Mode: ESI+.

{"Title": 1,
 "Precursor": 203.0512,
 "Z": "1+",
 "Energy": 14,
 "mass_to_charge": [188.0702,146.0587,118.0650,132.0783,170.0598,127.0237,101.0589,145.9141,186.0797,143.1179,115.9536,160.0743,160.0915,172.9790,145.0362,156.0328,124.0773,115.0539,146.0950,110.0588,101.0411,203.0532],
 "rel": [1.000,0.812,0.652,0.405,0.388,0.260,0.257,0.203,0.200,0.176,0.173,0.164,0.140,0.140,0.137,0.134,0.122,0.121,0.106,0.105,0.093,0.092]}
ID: Small ions: 115.0539 C9H7+. Formula: undetermined. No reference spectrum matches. RT = 80 s

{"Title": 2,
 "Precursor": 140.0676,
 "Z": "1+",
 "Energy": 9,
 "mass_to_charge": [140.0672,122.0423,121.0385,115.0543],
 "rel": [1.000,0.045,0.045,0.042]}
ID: The ion is C5H11NNaO2+. Another ion of the same compound would help confirm this. RT = 72 s

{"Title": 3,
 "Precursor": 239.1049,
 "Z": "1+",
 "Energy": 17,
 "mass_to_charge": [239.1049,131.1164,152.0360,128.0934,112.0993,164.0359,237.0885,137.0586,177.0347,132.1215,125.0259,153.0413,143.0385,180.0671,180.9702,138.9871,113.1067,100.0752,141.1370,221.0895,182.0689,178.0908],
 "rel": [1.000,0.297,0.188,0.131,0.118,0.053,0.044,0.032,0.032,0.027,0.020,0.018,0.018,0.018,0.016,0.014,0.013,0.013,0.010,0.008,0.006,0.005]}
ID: [M+H]+ of C8H18N2O4S; a weak lead is 4-(2-Hydroxyethyl)-1-piperazineethanesulfonic acid, O=S(=O)(O)CCN1CCN(CCO)CC1 or something close to it. (p = 0.70). RT = 78 s.
Fragment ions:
m/z 100.0752 C5H10NO+
m/z 113.1067 C6H13N2+
m/z 125.0259 C3H9O3S+
m/z 131.1164 C6H15N2O+
m/z 137.0586 C8H9O2+
m/z 152.0360 C4H10NO3S+
m/z 164.0359 C5H10NO3S+
m/z 180.0671 C6H14NO3S+
m/z 239.1049 C8H19N2O4S+ (precursor)
Possible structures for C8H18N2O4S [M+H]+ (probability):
4-(2-Hydroxyethyl)-1-piperazineethanesulfonic acid, O=S(=O)(O)CCN1CCN(CCO)CC1: 0.39
other: 0.61

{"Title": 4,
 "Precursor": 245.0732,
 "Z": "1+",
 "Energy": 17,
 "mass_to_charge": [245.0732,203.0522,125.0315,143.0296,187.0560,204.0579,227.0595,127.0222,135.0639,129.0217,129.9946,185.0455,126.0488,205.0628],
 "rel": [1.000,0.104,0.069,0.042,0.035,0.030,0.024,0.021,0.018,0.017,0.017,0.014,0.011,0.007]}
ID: Ion formula probably C7H14N2NaO6+. (p = 0.73). RT = 67 s.
Fragment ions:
m/z 125.0315 C3H6N2NaO2+
m/z 127.0222 C2H7O6+
m/z 135.0639 C5H11O4+
m/z 187.0560 C6H12NaO5+
m/z 203.0522 C6H12NaO6+
m/z 245.0732 C7H14N2NaO6+ (precursor)
Possible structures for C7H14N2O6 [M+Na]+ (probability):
Antibiotic SF 1933, NC(=O)NC(C=O)C(O)C(O)C(O)CO: 0.36
3,4,5-trihydroxy-6-(hydroxymethyl)oxane-2-carbohydrazide, NNC(=O)C1OC(CO)C(O)C(O)C1O: 0.10
CN(N=O)C1OC(CO)C(O)C(O)C1O: 0.06
other: 0.48

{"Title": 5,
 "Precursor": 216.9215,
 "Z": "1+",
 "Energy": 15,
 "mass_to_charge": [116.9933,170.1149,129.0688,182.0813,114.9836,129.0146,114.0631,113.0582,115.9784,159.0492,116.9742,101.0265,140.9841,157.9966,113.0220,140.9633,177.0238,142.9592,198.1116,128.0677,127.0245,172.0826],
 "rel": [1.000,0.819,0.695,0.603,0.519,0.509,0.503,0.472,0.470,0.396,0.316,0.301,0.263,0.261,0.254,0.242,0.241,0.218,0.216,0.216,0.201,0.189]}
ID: Formula: undetermined. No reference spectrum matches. RT = 73 s

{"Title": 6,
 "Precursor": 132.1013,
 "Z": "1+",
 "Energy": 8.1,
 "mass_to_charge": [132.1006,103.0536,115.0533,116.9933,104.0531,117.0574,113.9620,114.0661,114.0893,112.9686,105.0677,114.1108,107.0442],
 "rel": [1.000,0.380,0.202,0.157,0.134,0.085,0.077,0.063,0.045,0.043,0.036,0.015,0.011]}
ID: The ion is C6H14NO2+. The spectrum may be mixed. RT = 83 s

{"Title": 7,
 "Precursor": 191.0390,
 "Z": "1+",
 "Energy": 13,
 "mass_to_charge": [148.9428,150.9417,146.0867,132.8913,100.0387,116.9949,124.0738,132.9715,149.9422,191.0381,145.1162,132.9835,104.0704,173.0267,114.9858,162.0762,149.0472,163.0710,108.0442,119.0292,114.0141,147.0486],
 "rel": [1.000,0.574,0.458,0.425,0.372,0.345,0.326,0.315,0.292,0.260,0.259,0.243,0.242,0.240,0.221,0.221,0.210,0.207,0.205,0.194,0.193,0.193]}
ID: Mass differences fit CO2 to 147.0486. Formula: undetermined. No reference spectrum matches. RT = 75 s

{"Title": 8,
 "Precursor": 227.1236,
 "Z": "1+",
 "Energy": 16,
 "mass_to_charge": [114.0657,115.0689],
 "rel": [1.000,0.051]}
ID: The ion is C8H15N6O2+. (p = 0.97). RT = 82 s.
Fragment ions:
m/z 114.0657 C4H8N3O+

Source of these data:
Sample origin: Homo sapiens
Mass spectrometer: Agilent 6550 QTOF
Clinical group: unexplained infertility
Method: RPLC positive mode
Material: follicular fluid
Sample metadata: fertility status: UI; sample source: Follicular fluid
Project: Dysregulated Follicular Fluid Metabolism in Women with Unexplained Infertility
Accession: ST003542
